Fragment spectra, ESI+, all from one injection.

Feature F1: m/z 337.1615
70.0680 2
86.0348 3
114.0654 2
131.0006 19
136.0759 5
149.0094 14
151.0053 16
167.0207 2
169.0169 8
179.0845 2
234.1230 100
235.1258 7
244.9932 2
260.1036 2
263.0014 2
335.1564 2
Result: Ion formula probably C14H21N6O4+. Another ion of the same compound would help confirm this. (p = 0.71). Retention 109 s.

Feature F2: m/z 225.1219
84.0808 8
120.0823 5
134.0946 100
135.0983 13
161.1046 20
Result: Mass differences fit CH2O2 + H2O to 161.1046. Ion formula probably C11H17N2O3+. (p = 0.63). Retention 73 s.

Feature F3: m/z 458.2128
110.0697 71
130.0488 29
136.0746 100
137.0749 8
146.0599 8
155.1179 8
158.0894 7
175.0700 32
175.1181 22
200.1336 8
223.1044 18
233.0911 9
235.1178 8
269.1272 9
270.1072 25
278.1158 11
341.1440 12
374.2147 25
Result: By mass alone: 155.1179 C8H15N2O+, 130.0488 C5H8NO3+. Retention 148 s.

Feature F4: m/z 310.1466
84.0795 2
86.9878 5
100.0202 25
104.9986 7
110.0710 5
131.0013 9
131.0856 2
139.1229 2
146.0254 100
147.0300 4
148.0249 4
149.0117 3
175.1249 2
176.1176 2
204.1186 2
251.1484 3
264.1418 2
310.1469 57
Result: Ion formula probably C16H24NO3S+. (p = 0.56). Retention 127 s.
Ranked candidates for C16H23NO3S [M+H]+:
CCC(C)(C)c1ccc(OCC2NC(C(=O)O)CS2)cc1, p=0.09
Cc1ccc(C(C)(C)C)c(OCC2NC(C(=O)O)CS2)c1, p=0.08
not listed, p=0.83

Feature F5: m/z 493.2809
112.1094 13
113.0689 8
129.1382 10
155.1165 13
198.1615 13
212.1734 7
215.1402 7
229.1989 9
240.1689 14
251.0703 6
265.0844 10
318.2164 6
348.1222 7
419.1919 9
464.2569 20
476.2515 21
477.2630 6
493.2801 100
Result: Mass differences fit NH3 to 476.2515. [M+H]+ of C28H36N4O4; a weak lead is O=C1C2c3cc(ccc3OC2c2ccc(O)cc2)C2CC(O)=NCCCN1CCCCNCCCN2 or something close to it. (p = 0.52). Retention 79 s.
Ranked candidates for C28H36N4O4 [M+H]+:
O=C1C2c3cc(ccc3OC2c2ccc(O)cc2)C2CC(O)=NCCCN1CCCCNCCCN2, p=0.42
O=C1CC2NCCCNCCCCN(CCCN1)C(=O)C1c3c(cccc32)OC1c1ccc(O)cc1, p=0.13
O=C1CC2NCCCNCCCCN(CCCN1)C(=O)C=Cc1ccc(O)c(c1)Oc1ccc2cc1, p=0.06
not listed, p=0.39

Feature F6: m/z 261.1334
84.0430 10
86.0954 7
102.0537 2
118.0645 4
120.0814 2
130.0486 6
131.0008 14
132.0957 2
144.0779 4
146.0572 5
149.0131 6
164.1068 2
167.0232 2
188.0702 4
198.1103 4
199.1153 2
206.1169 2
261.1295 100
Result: By mass alone: 118.0645 C8H8N+, 102.0537 C4H8NO2+, 86.0954 C5H12N+. Commonly read as 86.0954 (leucine or isoleucine immonium), though other structures fit. Retention 58 s.

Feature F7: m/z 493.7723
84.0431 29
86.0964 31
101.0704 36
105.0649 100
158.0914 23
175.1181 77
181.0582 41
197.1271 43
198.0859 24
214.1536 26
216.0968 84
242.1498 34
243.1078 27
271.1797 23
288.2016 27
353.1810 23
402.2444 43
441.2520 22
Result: By mass alone: 101.0704 C4H9N2O+, 86.0964 C5H12N+. Commonly read as 86.0964 (leucine or isoleucine immonium), though other structures fit. Retention 148 s.

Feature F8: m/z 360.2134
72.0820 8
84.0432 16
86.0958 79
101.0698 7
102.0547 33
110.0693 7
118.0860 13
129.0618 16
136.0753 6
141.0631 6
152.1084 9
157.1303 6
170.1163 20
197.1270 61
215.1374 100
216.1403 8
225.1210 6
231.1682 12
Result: Mass differences fit C5H7NO3 to 231.1682. [M+H]+ of C16H29N3O6; a weak lead is Glu-Ile-Val, CCC(C)C(NC(=O)C(N)CCC(=O)O)C(=O)NC(C(=O)O)C(C)C or something close to it. (p = 0.51). Retention 145 s.
Ranked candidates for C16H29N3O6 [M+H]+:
Glu-Ile-Val, CCC(C)C(NC(=O)C(N)CCC(=O)O)C(=O)NC(C(=O)O)C(C)C, p=0.34
Glu-Leu-Val, CC(C)CC(NC(=O)C(N)CCC(=O)O)C(=O)NC(C(=O)O)C(C)C, p=0.09
not listed, p=0.57

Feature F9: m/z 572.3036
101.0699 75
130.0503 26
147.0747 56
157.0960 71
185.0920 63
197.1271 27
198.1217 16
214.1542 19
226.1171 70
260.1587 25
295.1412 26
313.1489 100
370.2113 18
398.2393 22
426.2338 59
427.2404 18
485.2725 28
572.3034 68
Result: By mass alone: 101.0699 C4H9N2O+. Retention 60 s.

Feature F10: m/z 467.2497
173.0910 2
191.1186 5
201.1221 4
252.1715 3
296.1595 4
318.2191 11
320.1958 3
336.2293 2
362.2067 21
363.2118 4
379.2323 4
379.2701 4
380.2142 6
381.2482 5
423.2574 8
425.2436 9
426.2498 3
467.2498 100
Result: Mass differences fit CO2 to 423.2574, C3H2O3 to 381.2482. Ion formula probably C22H35N4O7+. (p = 0.58). Retention 146 s.
Ranked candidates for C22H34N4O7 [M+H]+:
CC(=O)NC(CCCCN=c1ccn(CCCCC(NC(C)=O)C(=O)O)c(C)c1O)C(=O)O, p=0.23
not listed, p=0.77

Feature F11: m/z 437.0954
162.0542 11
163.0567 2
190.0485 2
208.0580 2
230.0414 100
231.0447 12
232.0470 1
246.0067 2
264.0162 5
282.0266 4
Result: Ion formula probably C20H18N2NaO8+. (p = 0.87). Retention 95 s.

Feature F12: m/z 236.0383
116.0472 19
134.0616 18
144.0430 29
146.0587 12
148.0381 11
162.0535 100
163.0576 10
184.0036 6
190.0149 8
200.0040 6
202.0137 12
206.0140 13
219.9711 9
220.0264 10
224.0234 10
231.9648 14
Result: Ranked ion formulas (unconfirmed): C8H11FNO4S+ (score 0.21, explains 57%); C11H10NO3S+ (score 0.08, explains 47%). Retention 95 s.

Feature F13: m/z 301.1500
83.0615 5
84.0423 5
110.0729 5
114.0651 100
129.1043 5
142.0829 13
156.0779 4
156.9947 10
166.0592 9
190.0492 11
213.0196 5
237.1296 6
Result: Ranked ion formulas (unconfirmed): C12H21N4O5+ (score 0.33, explains 74%). Retention 65 s.

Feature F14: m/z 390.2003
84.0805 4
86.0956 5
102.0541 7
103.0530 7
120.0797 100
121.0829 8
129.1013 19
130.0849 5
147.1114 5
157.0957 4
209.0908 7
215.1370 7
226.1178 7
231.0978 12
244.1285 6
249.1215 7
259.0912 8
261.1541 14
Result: By mass alone: 120.0797 C8H10N+, 102.0541 C4H8NO2+, 86.0956 C5H12N+. Commonly read as 120.0797 (phenylalanine immonium), though other structures fit. Ranked ion formulas (unconfirmed): C20H28N3O5+ (score 0.22, explains 100%). Retention 128 s.

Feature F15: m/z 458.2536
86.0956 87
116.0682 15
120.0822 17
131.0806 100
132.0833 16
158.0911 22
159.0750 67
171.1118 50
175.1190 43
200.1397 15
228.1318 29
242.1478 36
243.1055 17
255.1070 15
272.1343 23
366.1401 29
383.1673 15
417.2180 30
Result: Ion formula probably C23H40NO6S+. This spectrum alone may not be enough to confirm it. Retention 139 s.

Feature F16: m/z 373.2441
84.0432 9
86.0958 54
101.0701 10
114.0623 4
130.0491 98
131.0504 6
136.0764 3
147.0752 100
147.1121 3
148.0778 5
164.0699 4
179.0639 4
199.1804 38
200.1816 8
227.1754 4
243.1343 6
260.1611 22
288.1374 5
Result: [M+H]+ of C17H32N4O5; a weak lead is Ile-Ile-Gln, CCC(C)C(N)C(=O)NC(C(=O)NC(CCC(N)=O)C(=O)O)C(C)CC or something close to it. (p = 0.52). Retention 76 s.
Ranked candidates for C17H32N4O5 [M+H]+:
Leu-Leu-Gln, CC(C)CC(N)C(=O)NC(CC(C)C)C(=O)NC(CCC(N)=O)C(=O)O, p=0.12
Ile-Ile-Gln, CCC(C)C(N)C(=O)NC(C(=O)NC(CCC(N)=O)C(=O)O)C(C)CC, p=0.09
Leu-Ile-Gln, CCC(C)C(NC(=O)C(N)CC(C)C)C(=O)NC(CCC(N)=O)C(=O)O, p=0.08
Ile-Leu-Gln, CCC(C)C(N)C(=O)NC(CC(C)C)C(=O)NC(CCC(N)=O)C(=O)O, p=0.07
not listed, p=0.64

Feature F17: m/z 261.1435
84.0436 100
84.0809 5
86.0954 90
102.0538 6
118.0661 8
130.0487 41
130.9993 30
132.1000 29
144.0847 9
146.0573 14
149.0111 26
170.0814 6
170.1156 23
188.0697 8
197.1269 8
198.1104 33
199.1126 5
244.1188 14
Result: Mass differences fit C5H7NO3 to 132.1000. [M+H]+ of C11H20N2O5; a weak lead is gamma-Glutamylleucine, CC(C)CC(NC(=O)CCC(N)C(=O)O)C(=O)O or something close to it. (p = 0.55). Retention 56 s.
Ranked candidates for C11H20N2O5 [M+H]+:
gamma-Glutamylleucine, CC(C)CC(NC(=O)CCC(N)C(=O)O)C(=O)O, p=0.55
gamma-Glu-Ile, CCC(C)C(NC(=O)CCC(N)C(=O)O)C(=O)O, p=0.15
2-[[(4S)-4-amino-4-carboxybutanoyl]amino]hexanoic acid, CCCCC(NC(=O)CCC(N)C(=O)O)C(=O)O, p=0.08
not listed, p=0.22

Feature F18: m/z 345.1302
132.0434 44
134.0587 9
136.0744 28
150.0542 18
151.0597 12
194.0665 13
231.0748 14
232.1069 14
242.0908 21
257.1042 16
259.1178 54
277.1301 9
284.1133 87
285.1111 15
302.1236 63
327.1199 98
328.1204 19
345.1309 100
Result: Mass differences fit H2O to 327.1199, HNCO to 302.1236. Retention 54 s.

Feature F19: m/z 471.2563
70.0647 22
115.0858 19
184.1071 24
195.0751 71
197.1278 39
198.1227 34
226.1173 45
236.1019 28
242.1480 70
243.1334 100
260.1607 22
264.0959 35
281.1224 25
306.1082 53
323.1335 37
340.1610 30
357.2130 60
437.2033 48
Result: C20H35N6O7+; most likely C20H34N6O7 as [M+H]+. No structure assigned. (p = 0.85). Retention 132 s.
Ranked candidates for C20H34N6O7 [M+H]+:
CC(C)CC(NC(=O)C(CCC(N)=O)NC(=O)C1CCCN1C(=O)C(N)CC(N)=O)C(=O)O (in silico), p=0.12
CCC(C)C(NC(=O)C(CCC(N)=O)NC(=O)C1CCCN1C(=O)C(N)CC(N)=O)C(=O)O (in silico), p=0.07
not listed, p=0.81

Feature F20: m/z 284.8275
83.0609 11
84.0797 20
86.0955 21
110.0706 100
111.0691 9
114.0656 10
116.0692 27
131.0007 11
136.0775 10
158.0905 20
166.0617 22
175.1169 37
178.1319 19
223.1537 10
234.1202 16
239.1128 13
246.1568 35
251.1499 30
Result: By mass alone: 84.0797 C5H10N+, 83.0609 C4H7N2+. Commonly read as 84.0797 (lysine or pipecolate immonium), though other structures fit. Retention 50 s.

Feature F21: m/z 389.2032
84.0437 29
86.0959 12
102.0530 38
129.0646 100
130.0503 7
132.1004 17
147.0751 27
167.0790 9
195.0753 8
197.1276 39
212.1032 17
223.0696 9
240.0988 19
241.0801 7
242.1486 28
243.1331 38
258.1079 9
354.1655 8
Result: [M+H]+ of C16H28N4O7; a weak lead is Glu-Gln-Leu, CC(C)CC(NC(=O)C(CCC(N)=O)NC(=O)C(N)CCC(=O)O)C(=O)O or something close to it. (p = 0.51). Retention 52 s.
Ranked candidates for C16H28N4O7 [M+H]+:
Glu-Gln-Leu, CC(C)CC(NC(=O)C(CCC(N)=O)NC(=O)C(N)CCC(=O)O)C(=O)O, p=0.24
Glu-Gln-Ile, CCC(C)C(NC(=O)C(CCC(N)=O)NC(=O)C(N)CCC(=O)O)C(=O)O, p=0.06
Gln-Glu-Leu, CC(C)CC(NC(=O)C(CCC(=O)O)NC(=O)C(N)CCC(N)=O)C(=O)O, p=0.03
not listed, p=0.67

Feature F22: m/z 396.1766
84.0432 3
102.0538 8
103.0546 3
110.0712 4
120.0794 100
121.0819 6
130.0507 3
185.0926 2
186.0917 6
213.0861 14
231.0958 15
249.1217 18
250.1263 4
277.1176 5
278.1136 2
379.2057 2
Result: [M+H]+ of C18H25N3O7; a weak lead is Phe-Glu-Thr, CC(O)C(NC(=O)C(CCC(=O)O)NC(=O)C(N)Cc1ccccc1)C(=O)O or something close to it. (p = 0.52). Retention 71 s.
Ranked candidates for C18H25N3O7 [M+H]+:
Phe-Glu-Thr, CC(O)C(NC(=O)C(CCC(=O)O)NC(=O)C(N)Cc1ccccc1)C(=O)O, p=0.40
Glu-Phe-Thr, CC(O)C(NC(=O)C(Cc1ccccc1)NC(=O)C(N)CCC(=O)O)C(=O)O, p=0.20
not listed, p=0.40

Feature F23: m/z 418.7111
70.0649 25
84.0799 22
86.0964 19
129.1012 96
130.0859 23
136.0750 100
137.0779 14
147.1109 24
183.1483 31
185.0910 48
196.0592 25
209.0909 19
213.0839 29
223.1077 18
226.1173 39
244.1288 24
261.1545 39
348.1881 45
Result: By mass alone: 147.1109 C6H15N2O2+, 84.0799 C5H10N+, 70.0649 C4H8N+. Commonly read as 84.0799 (lysine or pipecolate immonium), 70.0649 (proline immonium), though other structures fit. Retention 81 s.

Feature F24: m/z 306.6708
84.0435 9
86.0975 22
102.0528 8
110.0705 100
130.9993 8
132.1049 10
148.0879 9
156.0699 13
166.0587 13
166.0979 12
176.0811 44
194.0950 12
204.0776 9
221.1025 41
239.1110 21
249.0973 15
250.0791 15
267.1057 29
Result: By mass alone: 102.0528 C4H8NO2+, 84.0435 C4H6NO+. Retention 119 s.

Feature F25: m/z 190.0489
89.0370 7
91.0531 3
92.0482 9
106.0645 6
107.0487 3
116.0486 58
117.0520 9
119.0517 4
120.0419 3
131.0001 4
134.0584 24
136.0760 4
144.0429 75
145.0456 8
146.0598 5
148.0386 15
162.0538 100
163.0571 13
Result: Mass differences fit CO to 162.0538, C2H2O to 148.0386, CH2O2 to 144.0429, C2H2O3 to 116.0486. Likely Kynurenic acid, O=C(O)c1cc(=O)c2ccccc2[nH]1 (C10H7NO3, [M+H]+). Likely class: Quinolines and derivatives. (p = 0.76). Retention 96 s.
Ranked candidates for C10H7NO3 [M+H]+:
Kynurenic acid, O=C(O)c1cc(=O)c2ccccc2[nH]1, p=0.76
8-hydroxy-2-quinolinecarboxylic acid, O=C(O)c1ccc2cccc(O)c2n1, p=0.05
not listed, p=0.19

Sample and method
Source: Mus musculus
MS platform: maXis
Study design: Untargeted LC-MS/MS metabolomics of mouse samples in a study of e-cigarette vapor exposure.
Preparation in this study: Standard methanol extraction; Bruker maXis Impact, C18 reversed-phase UHPLC, positive-mode LC-MS/MS, 12 min gradient, 5 uL injection.
Run details: method: C18 reversed-phase UHPLC, positive mode, maXis Impact; extract: methanol
Project: SEED - - E-cig
